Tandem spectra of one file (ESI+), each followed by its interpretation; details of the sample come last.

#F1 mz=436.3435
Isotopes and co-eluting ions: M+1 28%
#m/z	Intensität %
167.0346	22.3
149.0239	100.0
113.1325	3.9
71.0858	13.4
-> Likely formula C26H42O4 ([M+NH4]+, ion C26H46NO4+). Class: Benzene and substituted derivatives. Confidence 0.93. It comes off at 11.9 min. Energy setting: 30.
Ranked candidates for C26H42O4 [M+NH4]+: Dinonyl phthalate, CCCCCCCCCOC(=O)c1ccccc1C(=O)OCCCCCCCCC (0.11); Octyl decyl phthalate, CCCCCCCCCCOC(=O)c1ccccc1C(=O)OCCCCCCCC (0.05); 1-O-heptyl 2-O-undecyl benzene-1,2-dicarboxylate, CCCCCCCCCCCOC(=O)c1ccccc1C(=O)OCCCCCCC (0.04); bis(2-ethylheptyl) benzene-1,2-dicarboxylate, CCCCCC(CC)COC(=O)c1ccccc1C(=O)OCC(CC)CCCCC (0.03); something else (0.77)
Annotated peaks: 167.0346 C8H7O4+; 149.0239 C8H5O3+; 71.0858 C5H11+

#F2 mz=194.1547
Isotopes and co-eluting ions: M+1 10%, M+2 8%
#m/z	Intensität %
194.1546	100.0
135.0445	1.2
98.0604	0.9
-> Ion formula probably C12H20NO+. It comes off at 11.9 min. Energy setting: 30.

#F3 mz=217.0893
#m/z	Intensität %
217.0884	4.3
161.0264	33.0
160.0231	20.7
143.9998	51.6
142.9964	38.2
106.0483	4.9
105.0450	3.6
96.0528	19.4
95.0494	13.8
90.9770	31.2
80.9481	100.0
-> Mass differences fit C4H8 to 161.0264. Small ions: 95.0494 C6H7O+. No confident formula. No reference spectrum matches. It comes off at 11.9 min. Energy setting: 30.

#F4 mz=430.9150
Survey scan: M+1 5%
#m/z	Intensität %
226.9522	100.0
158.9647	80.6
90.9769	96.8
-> Reads as inorganic or metal-containing ion. Confidence 0.80. It comes off at 11.9 min. Energy setting: 30.

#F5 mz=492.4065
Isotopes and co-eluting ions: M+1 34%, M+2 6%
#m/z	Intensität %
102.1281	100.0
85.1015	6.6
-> Ion formula probably C30H54NO4+. Confidence 0.69. It comes off at 11.9 min. Energy setting: 30.
Annotated peaks: 102.1281 C6H16N+; 85.1015 C6H13+

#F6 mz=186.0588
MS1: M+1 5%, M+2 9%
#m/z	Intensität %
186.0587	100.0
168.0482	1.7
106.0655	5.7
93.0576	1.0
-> Ion formula probably C8H12NO2S+. This spectrum alone may not be enough to confirm it. Confidence 0.79. It comes off at 11.9 min. Energy setting: 30.
Annotated peaks: 186.0587 C8H12NO2S+ precursor; 168.0482 C8H10NOS+ (loss of H2O); 106.0655 C7H8N+ (loss of CH4O2S); 93.0576 C6H7N+•

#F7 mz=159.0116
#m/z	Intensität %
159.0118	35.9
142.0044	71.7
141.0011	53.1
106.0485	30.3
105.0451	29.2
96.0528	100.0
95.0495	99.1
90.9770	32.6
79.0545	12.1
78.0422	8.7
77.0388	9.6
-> Composition C6H7O3S+; not identified further. Much of the strong signal is not assigned to this ion. The spectrum may be mixed. It comes off at 11.9 min. Energy setting: 30.

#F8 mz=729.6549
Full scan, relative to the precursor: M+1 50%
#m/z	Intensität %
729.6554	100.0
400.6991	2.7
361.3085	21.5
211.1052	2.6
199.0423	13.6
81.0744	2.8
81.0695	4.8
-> A weak lead: CE 22:1, C49H86O2, [M+Na]+. A better scan would help confirm this. Confidence 0.67. It comes off at 11.9 min. Energy setting: 30.
Annotated peaks: 729.6554 C49H86NaO2+ precursor; 361.3085 C22H42NaO2+; 81.0695 C6H9+

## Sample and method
Organism or sample type: Homo sapiens
MS platform: Thermo Q Exactive Plus Orbitrap
Sample: time: time point 6; method: CSH, positive mode; material: jejunum lumen supernatant; factor: Time point 6
Title: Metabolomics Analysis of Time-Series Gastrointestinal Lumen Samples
